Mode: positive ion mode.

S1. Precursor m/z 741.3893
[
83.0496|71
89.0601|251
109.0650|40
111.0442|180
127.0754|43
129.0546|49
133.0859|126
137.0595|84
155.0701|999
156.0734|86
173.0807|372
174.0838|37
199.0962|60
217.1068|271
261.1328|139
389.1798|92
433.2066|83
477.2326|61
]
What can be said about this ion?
By mass alone: 89.0601 C4H9O2+. Often a marker: 89.0601 (polyethylene glycol unit); isomers are possible. Formula candidates: C34H61O17+ (score 0.23, explains 93%). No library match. tR 4.4 min.

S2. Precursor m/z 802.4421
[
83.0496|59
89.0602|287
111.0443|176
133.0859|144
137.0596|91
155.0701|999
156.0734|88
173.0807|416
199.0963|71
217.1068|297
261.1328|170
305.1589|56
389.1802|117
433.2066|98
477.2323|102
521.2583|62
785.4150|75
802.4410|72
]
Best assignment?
Ion formula probably C36H68NO18+. Estimated probability 0.81. tR 4.4 min.
Annotated peaks: 802.4410 C36H68NO18+ (precursor) | 785.4150 C36H65O18+ (loss of NH3) | 521.2583 C24H41O12+ | 477.2323 C22H37O11+ | 433.2066 C20H33O10+ | 389.1802 C18H29O9+ | 305.1589 C14H25O7+ | 261.1328 C12H21O6+ | 217.1068 C10H17O5+ | 199.0963 C10H15O4+ | 173.0807 C8H13O4+ | 137.0596 C8H9O2+ | 111.0443 C6H7O2+ | 89.0602 C4H9O2+ | 83.0496 C5H7O+

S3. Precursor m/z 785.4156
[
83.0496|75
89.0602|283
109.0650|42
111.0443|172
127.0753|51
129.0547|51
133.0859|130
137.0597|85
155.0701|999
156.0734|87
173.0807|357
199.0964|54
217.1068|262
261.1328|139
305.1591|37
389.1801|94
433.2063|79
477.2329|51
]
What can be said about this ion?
Ion formula probably C36H65O18+. Another ion of the same compound would help confirm this. Estimated probability 0.80. tR 4.4 min.
Annotated peaks: 477.2329 C22H37O11+ | 433.2063 C20H33O10+ | 389.1801 C18H29O9+ | 261.1328 C12H21O6+ | 217.1068 C10H17O5+ | 199.0964 C10H15O4+ | 173.0807 C8H13O4+ | 137.0597 C8H9O2+ | 129.0547 C6H9O3+ | 127.0753 C7H11O2+ | 111.0443 C6H7O2+ | 109.0650 C7H9O+ | 89.0602 C4H9O2+ | 83.0496 C5H7O+

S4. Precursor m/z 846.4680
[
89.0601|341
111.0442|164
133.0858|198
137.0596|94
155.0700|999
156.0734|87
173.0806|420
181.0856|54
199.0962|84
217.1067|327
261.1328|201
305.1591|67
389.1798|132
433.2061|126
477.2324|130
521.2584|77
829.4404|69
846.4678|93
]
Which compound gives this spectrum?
Ion formula probably C38H72NO19+. Estimated probability 0.53. tR 4.4 min.
Annotated peaks: 846.4678 C38H72NO19+ (precursor) | 829.4404 C38H69O19+ (loss of NH3) | 521.2584 C24H41O12+ | 477.2324 C22H37O11+ | 433.2061 C20H33O10+ | 389.1798 C18H29O9+ | 305.1591 C14H25O7+ | 261.1328 C12H21O6+ | 217.1067 C10H17O5+ | 199.0962 C10H15O4+ | 181.0856 C10H13O3+ | 173.0806 C8H13O4+ | 137.0596 C8H9O2+ | 111.0442 C6H7O2+ | 89.0601 C4H9O2+

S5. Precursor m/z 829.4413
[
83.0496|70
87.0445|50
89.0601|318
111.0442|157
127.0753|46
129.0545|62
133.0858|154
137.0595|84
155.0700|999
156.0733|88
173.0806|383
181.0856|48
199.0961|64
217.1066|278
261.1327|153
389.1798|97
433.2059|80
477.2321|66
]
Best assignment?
By mass alone: 89.0601 C4H9O2+, 87.0445 C4H7O2+. Often a marker: 89.0601 (polyethylene glycol unit); isomers are possible. Formula: undetermined. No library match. tR 4.4 min.

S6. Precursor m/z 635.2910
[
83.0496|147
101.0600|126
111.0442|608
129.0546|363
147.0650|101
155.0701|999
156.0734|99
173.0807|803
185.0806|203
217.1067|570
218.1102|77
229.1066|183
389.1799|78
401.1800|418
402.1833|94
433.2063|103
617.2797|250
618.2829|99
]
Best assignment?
C29H47O15+; most likely C29H46O15 as [M+H]+. No structure assigned. Estimated probability 0.86. tR 4.4 min.
Annotated peaks: 617.2797 C29H45O14+ (loss of H2O) | 433.2063 C20H33O10+ | 401.1800 C19H29O9+ | 389.1799 C18H29O9+ | 229.1066 C11H17O5+ | 217.1067 C10H17O5+ | 185.0806 C9H13O4+ | 173.0807 C8H13O4+ | 147.0650 C6H11O4+ | 129.0546 C6H9O3+ | 111.0442 C6H7O2+ | 101.0600 C5H9O2+ | 83.0496 C5H7O+

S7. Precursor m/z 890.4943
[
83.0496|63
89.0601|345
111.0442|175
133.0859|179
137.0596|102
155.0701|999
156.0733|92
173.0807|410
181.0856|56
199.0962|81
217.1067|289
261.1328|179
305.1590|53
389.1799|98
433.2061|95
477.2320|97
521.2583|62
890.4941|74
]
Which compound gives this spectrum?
Ion formula probably C40H76NO20+. Estimated probability 0.85. tR 4.4 min.
Annotated peaks: 890.4941 C40H76NO20+ (precursor) | 521.2583 C24H41O12+ | 477.2320 C22H37O11+ | 433.2061 C20H33O10+ | 389.1799 C18H29O9+ | 305.1590 C14H25O7+ | 261.1328 C12H21O6+ | 217.1067 C10H17O5+ | 199.0962 C10H15O4+ | 181.0856 C10H13O3+ | 173.0807 C8H13O4+ | 137.0596 C8H9O2+ | 111.0442 C6H7O2+ | 89.0601 C4H9O2+ | 83.0496 C5H7O+

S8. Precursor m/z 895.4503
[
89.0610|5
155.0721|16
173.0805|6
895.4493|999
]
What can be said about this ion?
Ion formula probably C40H72NaO20+. Another ion of the same compound would help confirm this. tR 4.4 min.

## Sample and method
Sample origin: Homo sapiens
MS platform: Q Exactive
Study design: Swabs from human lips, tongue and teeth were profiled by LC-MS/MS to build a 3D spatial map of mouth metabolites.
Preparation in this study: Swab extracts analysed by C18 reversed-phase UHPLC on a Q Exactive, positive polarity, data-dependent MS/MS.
Material: mouth swab
Method: C18 RP-UHPLC, Q Exactive, positive mode
Data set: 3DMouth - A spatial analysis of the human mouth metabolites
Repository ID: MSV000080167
